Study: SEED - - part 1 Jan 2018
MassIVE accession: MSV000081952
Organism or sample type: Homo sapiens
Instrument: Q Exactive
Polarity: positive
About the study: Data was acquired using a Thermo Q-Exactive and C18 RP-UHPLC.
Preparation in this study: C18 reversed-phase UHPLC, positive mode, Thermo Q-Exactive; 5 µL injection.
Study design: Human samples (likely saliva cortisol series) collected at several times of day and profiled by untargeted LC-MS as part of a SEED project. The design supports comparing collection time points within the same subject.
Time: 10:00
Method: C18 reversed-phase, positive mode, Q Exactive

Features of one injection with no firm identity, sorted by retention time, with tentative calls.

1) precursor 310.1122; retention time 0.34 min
130.0498 (rel. 1.00) C5H8NO3+
121.0283 (rel. 0.76) C7H5O2+
274.0916 (rel. 0.64) C11H16NO7+ (loss of 2 H2O)
167.0338 (rel. 0.55) C8H7O4+
197.0443 (rel. 0.42) C9H9O5+
84.0444 (rel. 0.32) C4H6NO+
154.0498 (rel. 0.30) C7H8NO3+
179.0339 (rel. 0.24) C9H7O4+
86.0965 (rel. 0.21) C5H12N+
60.0448 (rel. 0.20) C2H6NO+
ID: [M+H]+ of C11H19NO9; best candidate, uncertain: N-acetylneuraminate, CC(=O)NC1C(O)CC(O)(C(=O)O)OC1C(O)C(O)CO. Class: Organooxygen compounds. Estimated probability 0.60.
Candidates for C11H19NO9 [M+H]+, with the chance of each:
- N-acetylneuraminate, CC(=O)NC1C(O)CC(O)(C(=O)O)OC1C(O)C(O)CO: 60%
- Aceneuramic acid, CC(=O)NC(C(O)CC(=O)C(=O)O)C(O)C(O)C(O)CO: 8%
- CC(=O)NC(C(O)C(O)CO)C1OC(O)(C(=O)O)CC1O: 4%
- CC(=O)NC1C(O)CC2(OC1C(O)C(O)CO)OC2(O)O: 3%
- other: 25%

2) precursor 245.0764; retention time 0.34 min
84.0444 (rel. 1.00) C4H6NO+
134.0446 (rel. 0.92) C4H8NO4+
116.0705 (rel. 0.31) C5H10NO2+
88.0392 (rel. 0.26) C3H6NO2+
227.1023 (rel. 0.21)
116.0341 (rel. 0.15) C4H6NO3+
181.0607 (rel. 0.15) C8H9N2O3+ (loss of CH2O2 + H2O)
70.0653 (rel. 0.14) C4H8N+
128.0704 (rel. 0.11) C6H10NO2+
227.0675 (rel. 0.11)
ID: [M+H]+ of C9H12N2O6; a weak lead is PyroGlu-Asp, O=C(O)CC(NC(=O)C1CCC(=O)N1)C(=O)O or something close to it. Estimated probability 0.64.
Candidates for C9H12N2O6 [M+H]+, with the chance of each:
- PyroGlu-Asp, O=C(O)CC(NC(=O)C1CCC(=O)N1)C(=O)O: 64%
- other: 36%

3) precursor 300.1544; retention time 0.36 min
157.0972 (rel. 1.00) C7H13N2O2+
70.0654 (rel. 0.96) C4H8N+
185.0920 (rel. 0.60) C8H13N2O3+
213.1233 (rel. 0.34) C10H17N2O3+ (loss of C3H5NO2)
116.0705 (rel. 0.22) C5H10NO2+
60.0448 (rel. 0.11) C2H6NO+
300.1549 (rel. 0.10) C13H22N3O5+ precursor
158.1011 (rel. 0.03)
139.0865 (rel. 0.03)
186.0957 (rel. 0.03)
ID: Likely Ser-Pro-Pro, NC(CO)C(=O)N1CCCC1C(=O)N1CCCC1C(=O)O or a close isomer (C13H21N3O5, [M+H]+). Class: Polypeptides. Estimated probability 0.77.
Candidates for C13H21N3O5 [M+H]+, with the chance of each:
- Ser-Pro-Pro, NC(CO)C(=O)N1CCCC1C(=O)N1CCCC1C(=O)O: 77%
- other: 23%

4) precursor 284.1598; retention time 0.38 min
70.0654 (rel. 1.00) C4H8N+
141.1021 (rel. 0.90) C7H13N2O+
169.0971 (rel. 0.69) C8H13N2O2+
213.1232 (rel. 0.52) C10H17N2O3+ (loss of C3H5NO)
116.0705 (rel. 0.19) C5H10NO2+
86.0964 (rel. 0.11) C5H12N+
284.1602 (rel. 0.09) C13H22N3O4+ precursor
132.1018 (rel. 0.08) C6H14NO2+
152.0566 (rel. 0.08)
133.1053 (rel. 0.07)
ID: Likely Ala-Pro-Pro, CC(N)C(=O)N1CCCC1C(=O)N1CCCC1C(=O)O or a close isomer (C13H21N3O4, [M+H]+). Estimated probability 0.77.
Candidates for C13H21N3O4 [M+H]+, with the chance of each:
- Ala-Pro-Pro, CC(N)C(=O)N1CCCC1C(=O)N1CCCC1C(=O)O: 77%
- other: 23%

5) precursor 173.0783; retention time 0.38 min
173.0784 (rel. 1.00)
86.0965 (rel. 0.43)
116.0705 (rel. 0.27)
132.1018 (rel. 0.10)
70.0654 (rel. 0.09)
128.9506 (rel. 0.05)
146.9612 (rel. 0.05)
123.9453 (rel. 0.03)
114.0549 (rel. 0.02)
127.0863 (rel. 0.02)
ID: Likely inorganic or metal-containing ion. This scan alone may not settle the call. Estimated probability 0.78.

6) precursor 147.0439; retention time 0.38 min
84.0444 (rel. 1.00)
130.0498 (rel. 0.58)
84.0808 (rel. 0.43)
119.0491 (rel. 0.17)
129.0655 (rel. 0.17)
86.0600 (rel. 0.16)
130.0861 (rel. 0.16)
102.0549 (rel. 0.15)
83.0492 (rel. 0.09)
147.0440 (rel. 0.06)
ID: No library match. No confident formula. Losses from the precursor: CO to 119.0491. Small ions: 86.0600 C4H8NO+, 84.0808 C5H10N+, 84.0444 C4H6NO+, 83.0492 C5H7O+. Commonly read as 84.0808 (lysine or pipecolate immonium), 84.0444 (glutamate or glutamine fragment), though other structures fit.

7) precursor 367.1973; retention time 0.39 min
127.0864 (rel. 1.00) C6H11N2O+
155.0814 (rel. 0.82) C7H11N2O2+
70.0653 (rel. 0.67) C4H8N+
213.1232 (rel. 0.56) C10H17N2O3+
252.1339 (rel. 0.18) C12H18N3O3+
116.0705 (rel. 0.09) C5H10NO2+
367.1974 (rel. 0.08) C17H27N4O5+ precursor
270.1445 (rel. 0.04) C12H20N3O4+ (loss of C5H7NO)
214.1268 (rel. 0.04)
156.0853 (rel. 0.03)
ID: [M+H]+ of C17H26N4O5; a weak lead is NCC(=O)N1CCCC1C(=O)N1CCCC1C(=O)N1CCCC1C(=O)O or something close to it. Estimated probability 0.65.
Candidates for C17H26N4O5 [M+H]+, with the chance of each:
- NCC(=O)N1CCCC1C(=O)N1CCCC1C(=O)N1CCCC1C(=O)O: 65%
- other: 35%

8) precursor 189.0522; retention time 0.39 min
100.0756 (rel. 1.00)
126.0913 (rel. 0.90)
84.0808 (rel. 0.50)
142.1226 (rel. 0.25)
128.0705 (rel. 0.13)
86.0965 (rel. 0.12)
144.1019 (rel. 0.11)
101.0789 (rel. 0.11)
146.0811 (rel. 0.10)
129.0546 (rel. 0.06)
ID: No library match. No confident formula. Small ions: 100.0756 C5H10NO+, 84.0808 C5H10N+. Commonly read as 84.0808 (lysine or pipecolate immonium), though other structures fit.

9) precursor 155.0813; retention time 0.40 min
70.0654 (rel. 1.00) C4H8N+ (loss of C3H3NO2)
155.0814 (rel. 0.48) C7H11N2O2+ precursor
110.0712 (rel. 0.32)
127.0865 (rel. 0.23) C6H11N2O+ (loss of CO)
113.9636 (rel. 0.23)
72.9373 (rel. 0.13)
131.9742 (rel. 0.12)
90.9476 (rel. 0.08)
126.0548 (rel. 0.07) C6H8NO2+ (loss of CH3N)
136.0758 (rel. 0.05)
ID: [M+H]+ of C7H10N2O2; a weak lead is Cyclo-prolylglycine, O=C1NCC(=O)N2CCCC12 or something close to it. Class: Carboxylic acids and derivatives. Estimated probability 0.64.
Candidates, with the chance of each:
- Cyclo-prolylglycine, O=C1NCC(=O)N2CCCC12 as [M+H]+: 64%
- Glycyl-L-proline, NCC(=O)N1CCCC1C(=O)O as [M+H-H2O]+: 4%
- other: 32%

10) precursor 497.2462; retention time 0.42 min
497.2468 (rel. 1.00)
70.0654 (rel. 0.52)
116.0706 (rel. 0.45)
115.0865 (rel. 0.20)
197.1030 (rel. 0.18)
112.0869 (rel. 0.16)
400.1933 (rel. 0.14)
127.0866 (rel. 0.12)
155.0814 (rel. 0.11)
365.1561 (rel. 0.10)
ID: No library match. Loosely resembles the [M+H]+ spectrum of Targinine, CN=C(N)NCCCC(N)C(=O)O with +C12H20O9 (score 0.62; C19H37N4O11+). No confident formula. Small ions: 155.0814 C7H11N2O2+, 127.0866 C6H11N2O+, 116.0706 C5H10NO2+, 115.0865 C5H11N2O+, 112.0869 C5H10N3+, 70.0654 C4H8N+. Commonly read as 70.0654 (proline immonium), though other structures fit.

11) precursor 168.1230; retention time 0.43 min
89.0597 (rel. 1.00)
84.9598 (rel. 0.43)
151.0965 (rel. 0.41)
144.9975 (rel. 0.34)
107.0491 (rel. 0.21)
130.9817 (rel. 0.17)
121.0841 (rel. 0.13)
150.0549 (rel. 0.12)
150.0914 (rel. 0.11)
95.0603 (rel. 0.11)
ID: [M+NH4]+ of C6H14O4; best candidate, uncertain: Triethylene glycol, OCCOCCOCCO.

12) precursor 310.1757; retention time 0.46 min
213.1233 (rel. 1.00) C10H17N2O3+ (loss of C5H7NO)
70.0654 (rel. 0.91) C4H8N+
310.1752 (rel. 0.39) C15H24N3O4+ precursor
116.0705 (rel. 0.25) C5H10NO2+
120.0808 (rel. 0.23) C8H10N+
126.0549 (rel. 0.21) C6H8NO2+
292.1182 (rel. 0.21)
195.1127 (rel. 0.20) C10H15N2O2+
264.1227 (rel. 0.19) C14H18NO4+ (loss of CH6N2)
98.0599 (rel. 0.18) C5H8NO+
ID: Likely Pro-Pro-Pro, O=C(O)C1CCCN1C(=O)C1CCCN1C(=O)C1CCCN1 or a close isomer (C15H23N3O4, [M+H]+). Class: Polypeptides. Estimated probability 0.74.
Candidates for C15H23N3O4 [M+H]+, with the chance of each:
- Pro-Pro-Pro, O=C(O)C1CCCN1C(=O)C1CCCN1C(=O)C1CCCN1: 74%
- other: 26%

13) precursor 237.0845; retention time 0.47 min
237.0847 (rel. 1.00) C9H14N2NaO4+ precursor
140.0317 (rel. 0.62) C4H7NNaO3+ (loss of C5H7NO)
146.0598 (rel. 0.21) C9H8NO+ (loss of H6NNaO3)
70.0654 (rel. 0.12) C4H8N+
192.1014 (rel. 0.10)
192.0661 (rel. 0.06)
191.0554 (rel. 0.05)
174.0549 (rel. 0.02)
128.0703 (rel. 0.02)
220.0972 (rel. 0.02)
ID: Best ion formula, uncertain: C9H14N2NaO4+. Class: Carboxylic acids and derivatives. Estimated probability 0.62.

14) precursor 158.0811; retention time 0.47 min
70.0654 (rel. 1.00) C4H8N+ pyrrolinium (proline/pyrrolidine immonium)
112.0756 (rel. 0.68) C6H10NO+ (loss of CH2O2)
116.0705 (rel. 0.28) C5H10NO2+ (loss of C2H2O)
125.0024 (rel. 0.11)
128.9506 (rel. 0.10)
158.0812 (rel. 0.09) C7H12NO3+ precursor
55.9348 (rel. 0.08)
146.9612 (rel. 0.08)
97.0076 (rel. 0.05)
135.9452 (rel. 0.05)
ID: Likely N-acetylproline, CC(=O)N1CCCC1C(=O)O (C7H11NO3, [M+H]+). Estimated probability 0.71.
Candidates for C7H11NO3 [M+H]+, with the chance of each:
- N-acetylproline, CC(=O)N1CCCC1C(=O)O: 71%
- other: 29%

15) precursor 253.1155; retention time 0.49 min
253.1157 (rel. 1.00) C10H18N2NaO4+ precursor
165.0998 (rel. 0.43) C7H14N2NaO+ (loss of C3H4O3)
166.0838 (rel. 0.10) C7H13NNaO2+ (loss of C3H5NO2)
211.1053 (rel. 0.05) C8H16N2NaO3+ (loss of C2H2O)
182.0810 (rel. 0.03) C9H12NO3+ (loss of CH6NNaO)
136.0757 (rel. 0.03) C8H10NO+
116.0705 (rel. 0.02) C5H10NO2+
165.0547 (rel. 0.02) C9H9O3+ (loss of CH9N2NaO)
235.1044 (rel. 0.02) C10H16N2NaO3+ (loss of H2O)
70.0653 (rel. 0.02) C4H8N+
ID: Likely N,N'-Diacetyl-lysine, CC(=O)NCCCCC(NC(C)=O)C(=O)O (C10H18N2O4, [M+Na]+). Class: Carboxylic acids and derivatives. Estimated probability 0.79.
Candidates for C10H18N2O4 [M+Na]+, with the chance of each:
- N,N'-Diacetyl-lysine, CC(=O)NCCCCC(NC(C)=O)C(=O)O: 79%
- other: 21%
